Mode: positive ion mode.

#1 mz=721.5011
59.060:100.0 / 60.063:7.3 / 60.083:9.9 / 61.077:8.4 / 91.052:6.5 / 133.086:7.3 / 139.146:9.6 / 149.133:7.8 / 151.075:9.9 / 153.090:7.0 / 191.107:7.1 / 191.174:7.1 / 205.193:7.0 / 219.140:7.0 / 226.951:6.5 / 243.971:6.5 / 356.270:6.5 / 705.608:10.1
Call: By mass alone: 149.133 C11H17+, 61.077 C2H9N2+, 59.060 C2H7N2+. RT 1280 s.

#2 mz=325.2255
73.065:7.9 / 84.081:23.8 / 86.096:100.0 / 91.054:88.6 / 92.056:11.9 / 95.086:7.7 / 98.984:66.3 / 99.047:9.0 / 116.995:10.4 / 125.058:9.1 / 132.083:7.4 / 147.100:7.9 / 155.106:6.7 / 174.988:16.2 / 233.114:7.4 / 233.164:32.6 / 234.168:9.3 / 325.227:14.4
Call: Likely Denatonium, CC[N+](CC)(CC(=O)Nc1c(C)cccc1C)Cc1ccccc1 (C21H29N2O, [M]+). Class: Carboxylic acids and derivatives. RT 1282 s.
Chance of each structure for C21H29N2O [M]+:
  Denatonium, CC[N+](CC)(CC(=O)Nc1c(C)cccc1C)Cc1ccccc1 0.86
  none of these 0.14

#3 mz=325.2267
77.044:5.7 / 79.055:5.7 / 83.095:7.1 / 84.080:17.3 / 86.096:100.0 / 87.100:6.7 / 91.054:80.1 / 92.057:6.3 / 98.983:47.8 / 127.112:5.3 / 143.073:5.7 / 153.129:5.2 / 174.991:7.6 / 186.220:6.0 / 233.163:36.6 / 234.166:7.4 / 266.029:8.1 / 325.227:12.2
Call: Likely Denatonium, CC[N+](CC)(CC(=O)Nc1c(C)cccc1C)Cc1ccccc1 (C21H29N2O, [M]+). Class: Carboxylic acids and derivatives. RT 1308 s.
Chance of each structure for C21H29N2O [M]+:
  Denatonium, CC[N+](CC)(CC(=O)Nc1c(C)cccc1C)Cc1ccccc1 0.87
  none of these 0.13

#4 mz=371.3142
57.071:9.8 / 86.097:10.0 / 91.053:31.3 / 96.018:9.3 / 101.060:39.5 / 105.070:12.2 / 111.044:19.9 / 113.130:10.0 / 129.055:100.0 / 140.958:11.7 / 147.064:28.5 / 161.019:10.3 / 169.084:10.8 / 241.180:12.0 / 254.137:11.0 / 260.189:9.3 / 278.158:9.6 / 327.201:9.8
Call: By mass alone: 105.070 C8H9+, 86.097 C5H12N+, 57.071 C4H9+. RT 1319 s.

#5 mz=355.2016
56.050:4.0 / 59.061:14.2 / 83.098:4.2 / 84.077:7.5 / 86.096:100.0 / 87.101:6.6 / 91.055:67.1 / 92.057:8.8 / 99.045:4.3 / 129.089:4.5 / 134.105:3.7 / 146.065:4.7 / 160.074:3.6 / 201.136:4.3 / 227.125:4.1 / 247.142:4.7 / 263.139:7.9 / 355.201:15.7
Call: Tentative composition C21H27N2O3+. This scan alone may not settle the call. RT 1324 s.

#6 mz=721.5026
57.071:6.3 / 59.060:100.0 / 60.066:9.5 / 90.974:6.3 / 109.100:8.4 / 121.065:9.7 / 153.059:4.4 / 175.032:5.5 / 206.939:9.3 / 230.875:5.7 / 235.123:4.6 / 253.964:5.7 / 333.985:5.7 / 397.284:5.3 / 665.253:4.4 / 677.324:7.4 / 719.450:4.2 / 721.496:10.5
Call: By mass alone: 59.060 C2H7N2+, 57.071 C4H9+. RT 1342 s.

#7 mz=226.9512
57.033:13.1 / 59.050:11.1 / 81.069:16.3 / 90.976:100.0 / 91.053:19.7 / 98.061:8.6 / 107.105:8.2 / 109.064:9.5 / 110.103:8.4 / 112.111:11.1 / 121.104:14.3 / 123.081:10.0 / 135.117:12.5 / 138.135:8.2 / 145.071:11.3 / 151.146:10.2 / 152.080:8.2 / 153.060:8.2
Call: Not annotated. RT 1348 s.

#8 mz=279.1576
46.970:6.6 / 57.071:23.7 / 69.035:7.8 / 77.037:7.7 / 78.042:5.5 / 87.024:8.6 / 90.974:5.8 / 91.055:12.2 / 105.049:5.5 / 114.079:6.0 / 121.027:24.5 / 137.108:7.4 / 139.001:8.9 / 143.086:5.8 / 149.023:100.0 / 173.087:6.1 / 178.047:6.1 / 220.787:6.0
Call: Ion C16H23O4+, likely [M+H]+ of C16H22O4; structure open. Class: Benzene and substituted derivatives. RT 1354 s.
Chance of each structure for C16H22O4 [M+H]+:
  Dibutyl phthalate, CCCCOC(=O)c1ccccc1C(=O)OCCCC 0.23
  O=C1CCC2(CC1)OOC1(O2)C2CC3CC(C2)CC1C3 0.12
  none of these 0.65

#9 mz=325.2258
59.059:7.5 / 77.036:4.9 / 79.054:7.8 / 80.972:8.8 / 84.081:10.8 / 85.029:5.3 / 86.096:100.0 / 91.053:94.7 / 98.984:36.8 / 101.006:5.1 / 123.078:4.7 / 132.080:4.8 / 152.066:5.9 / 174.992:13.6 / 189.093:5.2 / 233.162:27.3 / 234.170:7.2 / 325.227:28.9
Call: Likely Denatonium, CC[N+](CC)(CC(=O)Nc1c(C)cccc1C)Cc1ccccc1 (C21H29N2O, [M]+). RT 1360 s.
Chance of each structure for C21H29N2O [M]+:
  Denatonium, CC[N+](CC)(CC(=O)Nc1c(C)cccc1C)Cc1ccccc1 0.86
  none of these 0.14

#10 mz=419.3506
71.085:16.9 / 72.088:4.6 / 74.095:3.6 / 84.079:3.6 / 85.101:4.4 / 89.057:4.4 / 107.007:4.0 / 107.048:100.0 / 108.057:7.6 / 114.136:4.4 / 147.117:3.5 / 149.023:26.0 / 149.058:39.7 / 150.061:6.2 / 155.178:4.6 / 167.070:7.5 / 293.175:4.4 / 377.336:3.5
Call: Ion C27H47O3+, likely [M+H]+ of C27H46O3; structure open. Class: Fatty Acyls. RT 1363 s.
Chance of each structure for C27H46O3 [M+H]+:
  octadecyl 3-(4-hydroxyphenyl)propanoate, CCCCCCCCCCCCCCCCCCOC(=O)CCc1ccc(O)cc1 0.29
  none of these 0.71

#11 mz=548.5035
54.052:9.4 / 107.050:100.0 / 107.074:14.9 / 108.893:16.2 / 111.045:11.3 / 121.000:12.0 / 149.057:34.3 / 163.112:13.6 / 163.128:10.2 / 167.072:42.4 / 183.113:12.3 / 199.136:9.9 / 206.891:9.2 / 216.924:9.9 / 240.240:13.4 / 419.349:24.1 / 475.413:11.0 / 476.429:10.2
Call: [M+NH4]+ of C35H62O3; probably Irganox 1076, CCCCCCCCCCCCCCCCCCOC(=O)CCc1cc(C(C)(C)C)c(O)c(C(C)(C)C)c1 or a near isomer. Class: Fatty Acyls. This scan alone may not settle the call. RT 1369 s.
Chance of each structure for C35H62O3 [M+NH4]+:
  Irganox 1076, CCCCCCCCCCCCCCCCCCOC(=O)CCc1cc(C(C)(C)C)c(O)c(C(C)(C)C)c1 0.72
  none of these 0.28

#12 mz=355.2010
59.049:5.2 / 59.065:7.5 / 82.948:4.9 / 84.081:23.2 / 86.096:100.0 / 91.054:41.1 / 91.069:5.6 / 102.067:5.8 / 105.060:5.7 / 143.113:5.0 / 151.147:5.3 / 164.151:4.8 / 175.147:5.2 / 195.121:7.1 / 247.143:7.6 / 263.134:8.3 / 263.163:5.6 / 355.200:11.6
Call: Composition C21H27N2O3+; not identified further. This scan alone may not settle the call. RT 1376 s.

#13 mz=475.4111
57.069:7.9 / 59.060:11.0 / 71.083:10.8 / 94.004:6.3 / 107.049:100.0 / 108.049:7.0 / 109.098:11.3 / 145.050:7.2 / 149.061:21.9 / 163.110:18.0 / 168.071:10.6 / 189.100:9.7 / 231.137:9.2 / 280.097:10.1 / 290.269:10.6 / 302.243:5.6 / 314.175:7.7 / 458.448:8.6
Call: By mass alone: 59.060 C2H7N2+, 57.069 C4H9+. RT 1384 s.

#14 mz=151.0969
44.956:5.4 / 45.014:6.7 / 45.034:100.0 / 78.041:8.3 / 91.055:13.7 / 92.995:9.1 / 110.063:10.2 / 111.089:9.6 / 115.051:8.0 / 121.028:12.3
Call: Ion C6H15O4+, likely [M+H]+ of C6H14O4; structure open. This scan alone may not settle the call. RT 1385 s.

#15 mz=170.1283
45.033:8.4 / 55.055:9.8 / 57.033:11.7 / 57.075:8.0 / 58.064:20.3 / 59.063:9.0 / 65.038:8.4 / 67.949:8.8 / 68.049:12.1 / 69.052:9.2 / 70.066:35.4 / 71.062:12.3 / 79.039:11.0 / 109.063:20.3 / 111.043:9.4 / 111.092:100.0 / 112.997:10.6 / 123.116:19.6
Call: Ion C8H16N3O+, likely [M+H]+ of C8H15N3O; structure open. RT 1393 s.

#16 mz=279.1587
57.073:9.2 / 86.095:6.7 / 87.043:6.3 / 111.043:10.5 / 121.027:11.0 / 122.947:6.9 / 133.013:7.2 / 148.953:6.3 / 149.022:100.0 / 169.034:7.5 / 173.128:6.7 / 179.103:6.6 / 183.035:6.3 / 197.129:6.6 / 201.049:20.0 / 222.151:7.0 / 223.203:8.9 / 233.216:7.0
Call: Ion C16H23O4+, likely [M+H]+ of C16H22O4; structure open. Class: Benzene and substituted derivatives. RT 1394 s.
Chance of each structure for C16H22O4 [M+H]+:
  Dibutyl phthalate, CCCCOC(=O)c1ccccc1C(=O)OCCCC 0.24
  Diisobutyl phthalate, CC(C)COC(=O)c1ccccc1C(=O)OCC(C)C 0.06
  O=C1CCC2(CC1)OOC1(O2)C2CC3CC(C2)CC1C3 0.03
  none of these 0.67

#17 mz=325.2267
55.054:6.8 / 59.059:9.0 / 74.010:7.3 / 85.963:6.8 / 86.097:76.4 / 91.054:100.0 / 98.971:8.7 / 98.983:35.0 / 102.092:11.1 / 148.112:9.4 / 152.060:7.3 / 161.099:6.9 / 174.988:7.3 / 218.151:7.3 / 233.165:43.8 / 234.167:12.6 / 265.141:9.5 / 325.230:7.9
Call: Likely Denatonium, CC[N+](CC)(CC(=O)Nc1c(C)cccc1C)Cc1ccccc1 (C21H29N2O, [M]+). Class: Carboxylic acids and derivatives. RT 1399 s.
Chance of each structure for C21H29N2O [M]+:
  Denatonium, CC[N+](CC)(CC(=O)Nc1c(C)cccc1C)Cc1ccccc1 0.83
  none of these 0.17

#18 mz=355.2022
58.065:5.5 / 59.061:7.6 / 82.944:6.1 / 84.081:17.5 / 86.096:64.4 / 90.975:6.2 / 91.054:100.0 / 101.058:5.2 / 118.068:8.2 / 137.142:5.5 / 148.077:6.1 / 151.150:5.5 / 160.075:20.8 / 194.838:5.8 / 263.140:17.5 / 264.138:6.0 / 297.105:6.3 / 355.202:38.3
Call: Tentative composition C21H27N2O3+. This scan alone may not settle the call. RT 1401 s.

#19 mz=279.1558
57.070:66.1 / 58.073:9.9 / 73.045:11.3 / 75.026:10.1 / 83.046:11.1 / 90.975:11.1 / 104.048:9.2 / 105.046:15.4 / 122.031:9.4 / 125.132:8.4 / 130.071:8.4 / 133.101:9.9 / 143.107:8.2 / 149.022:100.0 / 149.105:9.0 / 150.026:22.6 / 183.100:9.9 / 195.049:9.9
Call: [M+H]+ of C16H22O4; a weak lead is Dibutyl phthalate, CCCCOC(=O)c1ccccc1C(=O)OCCCC or something close to it. Class: Benzene and substituted derivatives. This scan alone may not settle the call. RT 1408 s.
Chance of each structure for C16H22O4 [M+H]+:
  Dibutyl phthalate, CCCCOC(=O)c1ccccc1C(=O)OCCCC 0.09
  Octyl hydrogen phthalate, CCCCCCCCOC(=O)c1ccccc1C(=O)O 0.06
  Diisobutyl phthalate, CC(C)COC(=O)c1ccccc1C(=O)OCC(C)C 0.06
  1-O-butyl 2-O-tert-butyl benzene-1,2-dicarboxylate, CCCCOC(=O)c1ccccc1C(=O)OC(C)(C)C 0.03
  none of these 0.76

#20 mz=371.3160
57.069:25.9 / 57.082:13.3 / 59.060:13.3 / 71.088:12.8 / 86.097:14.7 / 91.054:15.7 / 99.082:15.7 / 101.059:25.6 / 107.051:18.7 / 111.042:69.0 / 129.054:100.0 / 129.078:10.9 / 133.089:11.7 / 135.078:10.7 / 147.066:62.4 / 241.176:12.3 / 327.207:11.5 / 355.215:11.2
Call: By mass alone: 99.082 C6H11O+, 91.054 C7H7+, 86.097 C5H12N+, 59.060 C2H7N2+, 57.069 C4H9+. RT 1411 s.

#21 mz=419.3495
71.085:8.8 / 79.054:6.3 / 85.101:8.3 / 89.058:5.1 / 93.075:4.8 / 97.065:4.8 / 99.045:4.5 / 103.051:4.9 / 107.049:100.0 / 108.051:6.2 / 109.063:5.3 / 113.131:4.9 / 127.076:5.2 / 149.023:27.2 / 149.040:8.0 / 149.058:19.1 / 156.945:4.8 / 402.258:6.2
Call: [M+H]+ of C27H46O3; a weak lead is octadecyl 3-(4-hydroxyphenyl)propanoate, CCCCCCCCCCCCCCCCCCOC(=O)CCc1ccc(O)cc1 or something close to it. RT 1416 s.
Chance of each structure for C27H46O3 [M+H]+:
  octadecyl 3-(4-hydroxyphenyl)propanoate, CCCCCCCCCCCCCCCCCCOC(=O)CCc1ccc(O)cc1 0.40
  none of these 0.60

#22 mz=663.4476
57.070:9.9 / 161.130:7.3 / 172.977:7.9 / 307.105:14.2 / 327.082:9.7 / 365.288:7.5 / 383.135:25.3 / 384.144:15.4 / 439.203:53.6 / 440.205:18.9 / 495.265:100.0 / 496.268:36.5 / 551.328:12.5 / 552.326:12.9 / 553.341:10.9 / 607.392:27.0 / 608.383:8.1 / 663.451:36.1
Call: Likely Tris(2,4-di-tert-butylphenyl)phosphate, CC(C)(C)c1ccc(OP(=O)(Oc2ccc(C(C)(C)C)cc2C(C)(C)C)Oc2ccc(C(C)(C)C)cc2C(C)(C)C)c(C(C)(C)C)c1 (C42H63O4P, [M+H]+). Class: Organic phosphoric acids and derivatives. RT 1417 s.
Chance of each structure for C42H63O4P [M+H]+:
  Tris(2,4-di-tert-butylphenyl)phosphate, CC(C)(C)c1ccc(OP(=O)(Oc2ccc(C(C)(C)C)cc2C(C)(C)C)Oc2ccc(C(C)(C)C)cc2C(C)(C)C)c(C(C)(C)C)c1 0.77
  none of these 0.23

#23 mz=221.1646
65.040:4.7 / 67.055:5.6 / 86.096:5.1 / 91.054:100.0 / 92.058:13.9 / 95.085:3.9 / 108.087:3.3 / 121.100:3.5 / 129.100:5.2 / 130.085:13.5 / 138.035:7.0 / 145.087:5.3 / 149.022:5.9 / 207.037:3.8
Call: Tentative composition C13H21N2O+. RT 1418 s.

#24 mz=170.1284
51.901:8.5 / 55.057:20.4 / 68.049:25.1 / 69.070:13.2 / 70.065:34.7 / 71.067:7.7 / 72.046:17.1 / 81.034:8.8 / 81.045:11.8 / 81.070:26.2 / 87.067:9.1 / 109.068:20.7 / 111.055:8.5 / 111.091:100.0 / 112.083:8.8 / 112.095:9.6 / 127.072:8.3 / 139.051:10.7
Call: Ion C8H16N3O+, likely [M+H]+ of C8H15N3O; structure open. RT 1419 s.
Chance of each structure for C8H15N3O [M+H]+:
  1,2,9-triazaspiro[5.5]undecan-3-one, O=C1CCC2(CCNCC2)NN1 0.16
  N-[(1-methylpiperidin-4-ylidene)amino]acetamide, CC(=O)NN=C1CCN(C)CC1 0.09
  N'-(5,5-dimethyl-3,4-dihydropyrrol-2-yl)acetohydrazide, CC(=O)NNC1=NC(C)(C)CC1 0.08
  none of these 0.67

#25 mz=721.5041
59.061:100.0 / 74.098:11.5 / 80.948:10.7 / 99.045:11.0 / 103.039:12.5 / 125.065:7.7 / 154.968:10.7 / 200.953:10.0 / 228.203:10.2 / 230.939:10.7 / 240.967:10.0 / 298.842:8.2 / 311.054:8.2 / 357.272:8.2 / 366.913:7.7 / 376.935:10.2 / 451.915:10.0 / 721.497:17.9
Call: By mass alone: 99.045 C5H7O2+, 74.098 C4H12N+, 59.061 C2H7N2+. RT 1422 s.

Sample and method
Organism or sample type: Nepenthes x ventrata
MS platform: Bruker Daltonics maXis series
Study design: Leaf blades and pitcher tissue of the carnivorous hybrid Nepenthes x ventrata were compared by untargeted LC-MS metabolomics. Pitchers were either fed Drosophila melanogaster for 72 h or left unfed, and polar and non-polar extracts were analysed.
Material: pitcher tissue
Time: 72 h
Method: diluted 1:10 injection, positive mode
Extract: non-polar (MTBE)
Treatment: fed Drosophila melanogaster
Data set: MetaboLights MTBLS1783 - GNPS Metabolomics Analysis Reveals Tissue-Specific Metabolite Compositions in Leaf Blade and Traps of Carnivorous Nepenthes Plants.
Tags: GNPS Metabolomics MetaboLights
